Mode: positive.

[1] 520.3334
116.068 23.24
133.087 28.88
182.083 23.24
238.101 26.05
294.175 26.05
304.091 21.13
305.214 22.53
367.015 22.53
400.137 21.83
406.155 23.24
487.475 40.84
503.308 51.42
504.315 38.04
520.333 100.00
Tentative composition C22H50NO12+. This scan alone may not settle the call. Retention time: 169 s.

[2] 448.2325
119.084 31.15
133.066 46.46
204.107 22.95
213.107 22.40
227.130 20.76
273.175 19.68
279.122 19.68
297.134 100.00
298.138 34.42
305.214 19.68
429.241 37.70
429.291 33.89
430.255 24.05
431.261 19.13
Tentative composition C24H34NO7+. Another ion of the same compound would help confirm this. Retention time: 297 s.
Fragment ions: 119.084: C9H11+; 133.066: C9H9O+; 227.130: C12H19O4+; 279.122: C15H19O5+; 297.134: C15H21O6+; 305.214: C19H29O3+

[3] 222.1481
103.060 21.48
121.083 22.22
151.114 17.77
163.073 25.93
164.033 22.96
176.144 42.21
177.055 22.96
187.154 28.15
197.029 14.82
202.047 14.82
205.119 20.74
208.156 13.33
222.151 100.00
Tentative composition C13H20NO2+. This scan alone may not settle the call. Some main peaks are unassigned, so the spectrum may be mixed. Retention time: 288 s.

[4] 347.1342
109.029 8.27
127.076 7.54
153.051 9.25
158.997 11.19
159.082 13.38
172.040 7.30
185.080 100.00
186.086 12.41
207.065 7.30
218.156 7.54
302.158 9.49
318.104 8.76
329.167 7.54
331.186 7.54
Tentative composition C15H23O9+. Retention time: 135 s.
Fragment ions: 109.029: C6H5O2+; 127.076: C7H11O2+; 159.082: C11H11O+; 185.080: C9H13O4+

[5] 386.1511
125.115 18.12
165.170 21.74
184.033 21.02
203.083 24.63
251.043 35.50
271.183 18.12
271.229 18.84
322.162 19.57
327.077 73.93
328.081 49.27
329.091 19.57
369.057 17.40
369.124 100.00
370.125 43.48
Tentative composition C21H25NO4P+. Another ion of the same compound would help confirm this. Retention time: 395 s.

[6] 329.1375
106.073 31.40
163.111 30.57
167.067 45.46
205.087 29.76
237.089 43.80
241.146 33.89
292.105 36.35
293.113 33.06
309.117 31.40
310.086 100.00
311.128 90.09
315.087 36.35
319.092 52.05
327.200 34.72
Tentative composition C19H21O5+. Some main peaks are unassigned, so the spectrum may be mixed. Retention time: 185 s.

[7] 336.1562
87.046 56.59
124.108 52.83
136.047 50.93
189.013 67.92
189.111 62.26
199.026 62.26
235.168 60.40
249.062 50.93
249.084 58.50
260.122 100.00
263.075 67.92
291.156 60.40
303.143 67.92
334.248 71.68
By mass alone: 87.046 C4H7O2+. Retention time: 302 s.

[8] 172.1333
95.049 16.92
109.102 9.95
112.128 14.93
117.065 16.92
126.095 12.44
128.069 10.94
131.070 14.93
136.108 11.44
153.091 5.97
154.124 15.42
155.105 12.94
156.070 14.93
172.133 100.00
Ion C9H18NO2+, likely [M+H]+ of C9H17NO2; structure open. Retention time: 157 s.

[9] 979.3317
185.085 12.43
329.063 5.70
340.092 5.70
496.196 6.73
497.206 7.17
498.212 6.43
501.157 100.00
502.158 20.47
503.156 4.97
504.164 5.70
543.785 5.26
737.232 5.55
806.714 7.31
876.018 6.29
The ion is C40H60NaO26+. This scan alone may not settle the call. Retention time: 138 s.

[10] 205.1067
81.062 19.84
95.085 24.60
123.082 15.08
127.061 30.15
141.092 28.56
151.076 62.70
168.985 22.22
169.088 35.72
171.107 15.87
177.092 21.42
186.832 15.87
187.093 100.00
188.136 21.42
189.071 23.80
The ion is C9H17O5+. This scan alone may not settle the call. Retention time: 120 s.

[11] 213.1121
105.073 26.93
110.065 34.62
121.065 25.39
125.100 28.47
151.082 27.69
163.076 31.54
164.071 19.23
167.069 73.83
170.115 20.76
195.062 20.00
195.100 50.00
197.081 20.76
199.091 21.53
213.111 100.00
Ion C11H17O4+, likely [M+H]+ of C11H16O4; structure open. Retention time: 136 s.

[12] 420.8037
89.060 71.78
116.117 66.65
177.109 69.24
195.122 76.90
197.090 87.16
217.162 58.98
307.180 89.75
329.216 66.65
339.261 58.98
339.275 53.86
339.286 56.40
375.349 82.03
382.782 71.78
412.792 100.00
By mass alone: 116.117 C5H14N3+, 89.060 C4H9O2+. Commonly read as 89.060 (polyethylene glycol unit), though other structures fit. Retention time: 451 s.

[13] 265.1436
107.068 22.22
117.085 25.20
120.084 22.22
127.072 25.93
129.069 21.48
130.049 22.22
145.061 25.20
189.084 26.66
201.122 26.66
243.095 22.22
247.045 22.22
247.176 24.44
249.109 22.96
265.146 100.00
Tentative composition C15H21O4+. Some main peaks are unassigned, so the spectrum may be mixed. Retention time: 127 s.

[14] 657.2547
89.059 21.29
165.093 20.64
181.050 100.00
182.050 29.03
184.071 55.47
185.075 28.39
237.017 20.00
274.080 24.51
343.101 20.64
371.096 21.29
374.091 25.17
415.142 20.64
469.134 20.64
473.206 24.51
By mass alone: 89.059 C4H9O2+. Commonly read as 89.059 (polyethylene glycol unit), though other structures fit. Retention time: 225 s.

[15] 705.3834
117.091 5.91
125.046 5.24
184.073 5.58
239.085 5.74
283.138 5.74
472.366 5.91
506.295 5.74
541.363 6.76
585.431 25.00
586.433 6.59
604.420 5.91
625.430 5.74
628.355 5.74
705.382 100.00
Precursor loses SO3 to 625.430. Retention time: 470 s.

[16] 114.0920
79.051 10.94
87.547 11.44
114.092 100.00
The ion is C6H12NO+. This scan alone may not settle the call. Retention time: 372 s.

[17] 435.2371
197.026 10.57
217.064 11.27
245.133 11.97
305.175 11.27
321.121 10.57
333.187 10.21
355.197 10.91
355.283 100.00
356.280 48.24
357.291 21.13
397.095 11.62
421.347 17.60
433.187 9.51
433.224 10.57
Tentative composition C19H40NaO7S+. This scan alone may not settle the call. Retention time: 394 s.

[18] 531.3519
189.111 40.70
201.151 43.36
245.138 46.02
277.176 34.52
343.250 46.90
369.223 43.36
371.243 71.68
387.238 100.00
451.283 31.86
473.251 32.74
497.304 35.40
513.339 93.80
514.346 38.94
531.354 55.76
Ranked ion formulas (unconfirmed): C29H47N4O5+, score 0.10. Precursor loses H2O to 513.339. Retention time: 379 s.

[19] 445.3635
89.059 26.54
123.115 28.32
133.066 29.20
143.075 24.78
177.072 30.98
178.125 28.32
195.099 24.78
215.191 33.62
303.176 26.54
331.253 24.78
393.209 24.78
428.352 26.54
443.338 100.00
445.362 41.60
Tentative composition C29H49O3+. This scan alone may not settle the call. Some main peaks are unassigned, so the spectrum may be mixed. Retention time: 392 s.

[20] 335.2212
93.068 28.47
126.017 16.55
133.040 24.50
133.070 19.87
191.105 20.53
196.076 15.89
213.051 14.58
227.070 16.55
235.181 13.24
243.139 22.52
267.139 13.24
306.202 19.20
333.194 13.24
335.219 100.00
Tentative composition C18H32NaO4+. Another ion of the same compound would help confirm this. Retention time: 319 s.

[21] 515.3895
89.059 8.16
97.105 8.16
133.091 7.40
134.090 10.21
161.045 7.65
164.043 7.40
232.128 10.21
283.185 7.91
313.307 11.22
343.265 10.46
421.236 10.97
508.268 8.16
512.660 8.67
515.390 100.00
Tentative composition C27H56NaO7+. Another ion of the same compound would help confirm this. Retention time: 450 s.

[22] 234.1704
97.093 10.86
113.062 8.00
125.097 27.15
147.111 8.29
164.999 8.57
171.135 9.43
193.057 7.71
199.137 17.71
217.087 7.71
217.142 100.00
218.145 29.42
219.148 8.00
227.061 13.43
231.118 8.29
Tentative composition C11H24NO4+. Retention time: 258 s.
Fragment ions: 125.097: C8H13O+; 217.142: C11H21O4+ (loss of NH3)

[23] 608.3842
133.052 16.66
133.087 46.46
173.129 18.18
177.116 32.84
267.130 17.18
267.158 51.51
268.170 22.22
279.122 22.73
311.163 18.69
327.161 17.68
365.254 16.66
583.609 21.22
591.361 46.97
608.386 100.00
Ranked ion formulas (unconfirmed): C32H54N3O8+, score 0.09. Precursor loses NH3 to 591.361. Retention time: 178 s.

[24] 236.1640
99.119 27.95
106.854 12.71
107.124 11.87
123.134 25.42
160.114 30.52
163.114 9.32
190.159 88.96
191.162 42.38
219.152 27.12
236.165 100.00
Tentative composition C14H22NO2+. Retention time: 311 s.

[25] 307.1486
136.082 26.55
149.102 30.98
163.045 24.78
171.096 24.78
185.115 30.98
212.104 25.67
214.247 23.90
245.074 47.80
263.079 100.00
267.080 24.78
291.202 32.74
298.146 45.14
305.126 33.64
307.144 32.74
Unknown. Retention time: 309 s.

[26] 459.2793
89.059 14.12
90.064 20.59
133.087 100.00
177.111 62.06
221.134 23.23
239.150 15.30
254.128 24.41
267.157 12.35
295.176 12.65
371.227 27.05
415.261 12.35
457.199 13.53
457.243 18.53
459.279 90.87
Likely decaethylene glycol, OCCOCCOCCOCCOCCOCCOCCOCCOCCOCCO (C20H42O11, [M+H]+). Likely class: Organooxygen compounds. Retention time: 162 s.
Fragment ions: 89.059: C4H9O2+ from *CCOCCO; 133.087: C6H13O3+ from *CCOCCOCCO; 177.111: C8H17O4+ from *CCOCCOCCOCCO; 221.134: C17H17+; 239.150: C10H23O6+ from *OCCOCCOCCOCCOCCO; 295.176: C13H27O7+ from *COCCOCCOCCOCCOCCOCCO; 371.227: C16H35O9+ from *OCCOCCOCCOCCOCCOCCOCCOCCO; 459.279: C20H43O11+ precursor
Chance of each structure for C20H42O11 [M+H]+: decaethylene glycol, OCCOCCOCCOCCOCCOCCOCCOCCOCCOCCO (0.84); other (0.16)

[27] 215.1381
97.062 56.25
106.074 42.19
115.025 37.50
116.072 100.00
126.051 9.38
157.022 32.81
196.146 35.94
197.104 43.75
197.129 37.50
Precursor loses H2O to 197.129. By mass alone: 116.072 C5H10NO2+. Retention time: 48 s.

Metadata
Species: Homo sapiens
Acquired on: maXis
Study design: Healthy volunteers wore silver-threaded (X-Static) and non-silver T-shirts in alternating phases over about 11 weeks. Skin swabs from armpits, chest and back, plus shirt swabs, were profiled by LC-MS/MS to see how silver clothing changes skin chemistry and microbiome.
This injection: clinical group: healthy; method: reverse phase C18, positive ESI, Maxis Impact II; time: Week 10; material: skin swab, lower back
Data set: Lululemon clothes study
Tags: clothes, beauty
